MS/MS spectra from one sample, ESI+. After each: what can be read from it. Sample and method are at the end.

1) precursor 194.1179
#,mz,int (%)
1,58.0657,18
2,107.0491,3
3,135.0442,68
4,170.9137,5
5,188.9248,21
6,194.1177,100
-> Tentatively (4-carboxyphenyl)methyl-trimethylazanium, C[N+](C)(C)Cc1ccc(C(=O)O)cc1 or a related isomer (C11H16NO2, [M]+). Likely class: Benzene and substituted derivatives. Eluted at 7.4 min.
Structure candidates for C11H16NO2 [M]+, most likely first: (4-carboxyphenyl)methyl-trimethylazanium, C[N+](C)(C)Cc1ccc(C(=O)O)cc1, p=39% | (3-carboxyphenyl)methyl-trimethylazanium, C[N+](C)(C)Cc1cccc(C(=O)O)c1, p=3% | something else, p=58%
Annotated peaks: 58.0657 = C3H8N+ | 107.0491 = C7H7O+ | 135.0442 = C8H7O2+ | 194.1177 = C11H16NO2+ precursor

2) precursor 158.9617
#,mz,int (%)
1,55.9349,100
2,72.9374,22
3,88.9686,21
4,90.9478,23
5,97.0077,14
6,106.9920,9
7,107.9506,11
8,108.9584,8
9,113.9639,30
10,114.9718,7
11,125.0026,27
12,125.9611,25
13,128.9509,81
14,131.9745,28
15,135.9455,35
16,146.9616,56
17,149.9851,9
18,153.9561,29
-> Reads as inorganic or metal-containing ion. Eluted at 7.5 min.

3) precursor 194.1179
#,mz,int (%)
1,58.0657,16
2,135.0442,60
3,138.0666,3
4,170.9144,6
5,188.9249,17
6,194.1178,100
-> Tentatively (4-carboxyphenyl)methyl-trimethylazanium, C[N+](C)(C)Cc1ccc(C(=O)O)cc1 or a related isomer (C11H16NO2, [M]+). Likely class: Benzene and substituted derivatives. Eluted at 7.9 min.
Structure candidates for C11H16NO2 [M]+, most likely first: (4-carboxyphenyl)methyl-trimethylazanium, C[N+](C)(C)Cc1ccc(C(=O)O)cc1, p=39% | (3-carboxyphenyl)methyl-trimethylazanium, C[N+](C)(C)Cc1cccc(C(=O)O)c1, p=3% | something else, p=58%
Annotated peaks: 58.0657 = C3H8N+ | 135.0442 = C8H7O2+ | 194.1178 = C11H16NO2+ precursor

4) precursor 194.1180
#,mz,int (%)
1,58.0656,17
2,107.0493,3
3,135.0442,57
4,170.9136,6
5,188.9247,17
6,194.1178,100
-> Tentatively (4-carboxyphenyl)methyl-trimethylazanium, C[N+](C)(C)Cc1ccc(C(=O)O)cc1 or a related isomer (C11H16NO2, [M]+). Likely class: Benzene and substituted derivatives. Eluted at 8.4 min.
Structure candidates for C11H16NO2 [M]+, most likely first: (4-carboxyphenyl)methyl-trimethylazanium, C[N+](C)(C)Cc1ccc(C(=O)O)cc1, p=39% | (3-carboxyphenyl)methyl-trimethylazanium, C[N+](C)(C)Cc1cccc(C(=O)O)c1, p=3% | something else, p=58%
Annotated peaks: 58.0656 = C3H8N+ | 107.0493 = C7H7O+ | 135.0442 = C8H7O2+ | 194.1178 = C11H16NO2+ precursor

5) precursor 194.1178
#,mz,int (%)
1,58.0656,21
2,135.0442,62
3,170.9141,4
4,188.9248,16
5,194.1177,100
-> Tentatively (4-carboxyphenyl)methyl-trimethylazanium, C[N+](C)(C)Cc1ccc(C(=O)O)cc1 or a related isomer (C11H16NO2, [M]+). Likely class: Benzene and substituted derivatives. Eluted at 8.9 min.
Structure candidates for C11H16NO2 [M]+, most likely first: (4-carboxyphenyl)methyl-trimethylazanium, C[N+](C)(C)Cc1ccc(C(=O)O)cc1, p=39% | (3-carboxyphenyl)methyl-trimethylazanium, C[N+](C)(C)Cc1cccc(C(=O)O)c1, p=3% | something else, p=58%
Annotated peaks: 58.0656 = C3H8N+ | 135.0442 = C8H7O2+ | 194.1177 = C11H16NO2+ precursor

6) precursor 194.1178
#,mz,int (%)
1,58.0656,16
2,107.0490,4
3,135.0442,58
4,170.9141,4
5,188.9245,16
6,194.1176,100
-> Tentatively (4-carboxyphenyl)methyl-trimethylazanium, C[N+](C)(C)Cc1ccc(C(=O)O)cc1 or a related isomer (C11H16NO2, [M]+). Likely class: Benzene and substituted derivatives. Eluted at 9.4 min.
Structure candidates for C11H16NO2 [M]+, most likely first: (4-carboxyphenyl)methyl-trimethylazanium, C[N+](C)(C)Cc1ccc(C(=O)O)cc1, p=39% | (3-carboxyphenyl)methyl-trimethylazanium, C[N+](C)(C)Cc1cccc(C(=O)O)c1, p=3% | something else, p=58%
Annotated peaks: 58.0656 = C3H8N+ | 107.0490 = C7H7O+ | 135.0442 = C8H7O2+ | 194.1176 = C11H16NO2+ precursor

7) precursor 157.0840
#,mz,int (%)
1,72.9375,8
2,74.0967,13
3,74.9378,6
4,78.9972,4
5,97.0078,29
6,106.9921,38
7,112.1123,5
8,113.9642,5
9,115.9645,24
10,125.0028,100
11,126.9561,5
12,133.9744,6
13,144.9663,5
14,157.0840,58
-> Tentative composition C6H14NaO3+. This spectrum alone may not be enough to confirm it. Some main peaks are unassigned, so the spectrum may be mixed. Eluted at 9.8 min.

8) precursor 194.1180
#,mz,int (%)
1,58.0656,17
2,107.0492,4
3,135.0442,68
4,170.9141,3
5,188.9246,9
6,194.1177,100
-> Tentatively (4-carboxyphenyl)methyl-trimethylazanium, C[N+](C)(C)Cc1ccc(C(=O)O)cc1 or a related isomer (C11H16NO2, [M]+). Eluted at 9.9 min.
Structure candidates for C11H16NO2 [M]+, most likely first: (4-carboxyphenyl)methyl-trimethylazanium, C[N+](C)(C)Cc1ccc(C(=O)O)cc1, p=46% | (3-carboxyphenyl)methyl-trimethylazanium, C[N+](C)(C)Cc1cccc(C(=O)O)c1, p=6% | something else, p=48%
Annotated peaks: 58.0656 = C3H8N+ | 107.0492 = C7H7O+ | 135.0442 = C8H7O2+ | 194.1177 = C11H16NO2+ precursor

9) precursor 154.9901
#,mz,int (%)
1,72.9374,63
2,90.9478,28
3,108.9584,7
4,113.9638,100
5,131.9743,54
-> Reads as inorganic or metal-containing ion. Eluted at 10.1 min.

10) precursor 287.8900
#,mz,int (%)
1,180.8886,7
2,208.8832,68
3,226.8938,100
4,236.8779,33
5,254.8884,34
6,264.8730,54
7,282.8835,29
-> Reads as inorganic or metal-containing ion. Eluted at 10.2 min.

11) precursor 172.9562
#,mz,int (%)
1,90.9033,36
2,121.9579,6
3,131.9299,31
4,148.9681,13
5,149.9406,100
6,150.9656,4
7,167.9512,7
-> Reads as inorganic or metal-containing ion. Eluted at 10.2 min.

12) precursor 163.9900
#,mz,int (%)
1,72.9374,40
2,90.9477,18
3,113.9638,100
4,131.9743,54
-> Reads as inorganic or metal-containing ion. Eluted at 10.2 min.

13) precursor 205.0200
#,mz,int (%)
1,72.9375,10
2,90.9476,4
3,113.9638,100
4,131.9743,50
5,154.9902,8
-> Reads as inorganic or metal-containing ion. Eluted at 10.2 min.

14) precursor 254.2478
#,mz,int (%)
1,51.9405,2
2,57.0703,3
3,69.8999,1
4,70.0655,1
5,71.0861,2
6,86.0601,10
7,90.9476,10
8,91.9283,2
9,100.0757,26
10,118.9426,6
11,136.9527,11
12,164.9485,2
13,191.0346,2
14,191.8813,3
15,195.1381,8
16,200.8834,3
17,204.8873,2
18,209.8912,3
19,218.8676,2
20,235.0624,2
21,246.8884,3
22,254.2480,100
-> Tentative composition C16H32NO+. Eluted at 10.3 min.

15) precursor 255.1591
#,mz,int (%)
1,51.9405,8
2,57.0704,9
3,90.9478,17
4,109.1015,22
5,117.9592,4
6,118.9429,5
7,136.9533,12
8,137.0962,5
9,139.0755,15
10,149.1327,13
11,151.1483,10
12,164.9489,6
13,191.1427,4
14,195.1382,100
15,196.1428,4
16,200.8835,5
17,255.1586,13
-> Ion C14H23O4+, likely [M+H]+ of C14H22O4; structure open. Eluted at 10.3 min.
Annotated peaks: 57.0704 = C4H9+ | 109.1015 = C8H13+ | 137.0962 = C9H13O+ | 139.0755 = C8H11O2+ | 149.1327 = C11H17+ | 151.1483 = C11H19+ | 191.1427 = C13H19O+ | 195.1382 = C12H19O2+ | 255.1586 = C14H23O4+ precursor

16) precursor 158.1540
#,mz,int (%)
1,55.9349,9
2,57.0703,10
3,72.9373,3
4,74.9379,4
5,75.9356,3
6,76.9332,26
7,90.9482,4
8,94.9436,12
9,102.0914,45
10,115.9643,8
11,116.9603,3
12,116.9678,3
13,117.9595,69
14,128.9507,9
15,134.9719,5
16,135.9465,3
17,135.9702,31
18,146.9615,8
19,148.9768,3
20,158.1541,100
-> Ion C9H20NO+, likely [M+H]+ of C9H19NO; structure open. Eluted at 10.3 min.

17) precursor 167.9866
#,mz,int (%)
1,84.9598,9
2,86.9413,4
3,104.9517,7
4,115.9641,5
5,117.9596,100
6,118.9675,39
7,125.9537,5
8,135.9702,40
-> Reads as inorganic or metal-containing ion. Eluted at 10.3 min.

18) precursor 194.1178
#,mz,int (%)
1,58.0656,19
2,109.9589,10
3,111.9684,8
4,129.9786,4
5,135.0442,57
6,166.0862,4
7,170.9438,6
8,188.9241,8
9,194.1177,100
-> The ion is C11H16NO2+. This scan alone may not settle the call. Eluted at 10.4 min.
Structure candidates for C11H16NO2 [M]+, most likely first: (4-carboxyphenyl)methyl-trimethylazanium, C[N+](C)(C)Cc1ccc(C(=O)O)cc1, p=47% | something else, p=53%
Annotated peaks: 58.0656 = C3H8N+ | 135.0442 = C8H7O2+ | 166.0862 = C9H12NO2+ | 194.1177 = C11H16NO2+ precursor

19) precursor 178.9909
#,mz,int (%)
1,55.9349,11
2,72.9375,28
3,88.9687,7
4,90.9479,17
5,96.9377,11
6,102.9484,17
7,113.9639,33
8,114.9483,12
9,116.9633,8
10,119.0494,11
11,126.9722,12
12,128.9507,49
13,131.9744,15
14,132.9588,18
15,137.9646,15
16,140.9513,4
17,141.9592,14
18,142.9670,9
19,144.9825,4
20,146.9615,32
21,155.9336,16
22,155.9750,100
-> Reads as inorganic or metal-containing ion. Eluted at 10.4 min.

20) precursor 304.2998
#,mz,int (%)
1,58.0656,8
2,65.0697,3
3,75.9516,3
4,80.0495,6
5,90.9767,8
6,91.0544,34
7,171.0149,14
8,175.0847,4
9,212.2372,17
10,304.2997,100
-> Tentatively Benzododecinium, CCCCCCCCCCCC[N+](C)(C)Cc1ccccc1 or a related isomer (C21H38N, [M]+). Likely class: Benzene and substituted derivatives. Eluted at 10.5 min.
Structure candidates for C21H38N [M]+, most likely first: Benzododecinium, CCCCCCCCCCCC[N+](C)(C)Cc1ccccc1, p=69% | something else, p=31%
Annotated peaks: 58.0656 = C3H8N+ | 80.0495 = C5H6N+ | 91.0544 = C7H7+ | 212.2372 = C14H30N+ | 304.2997 = C21H38N+ precursor

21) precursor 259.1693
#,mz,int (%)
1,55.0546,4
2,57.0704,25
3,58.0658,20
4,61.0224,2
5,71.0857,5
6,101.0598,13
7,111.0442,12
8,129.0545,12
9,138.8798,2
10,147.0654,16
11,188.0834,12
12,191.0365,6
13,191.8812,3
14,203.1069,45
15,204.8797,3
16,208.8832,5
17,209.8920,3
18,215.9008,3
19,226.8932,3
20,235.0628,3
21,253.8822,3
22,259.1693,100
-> Tentative composition C17H23O2+. Eluted at 10.5 min.
Annotated peaks: 55.0546 = C4H7+ | 57.0704 = C4H9+ | 71.0857 = C5H11+ | 101.0598 = C5H9O2+ | 111.0442 = C6H7O2+ | 188.0834 = C12H12O2+• | 203.1069 = C13H15O2+ | 259.1693 = C17H23O2+ precursor

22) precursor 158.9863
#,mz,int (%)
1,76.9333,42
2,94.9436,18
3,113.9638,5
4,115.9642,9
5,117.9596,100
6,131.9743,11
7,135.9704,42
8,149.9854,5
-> Reads as inorganic or metal-containing ion. Eluted at 10.5 min.

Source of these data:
Mass spectrometer: Q Exactive
Run type: blank
Method: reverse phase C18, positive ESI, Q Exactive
Title: ABX 3D Mouse Plates 1-16
Keywords: 3DMouse
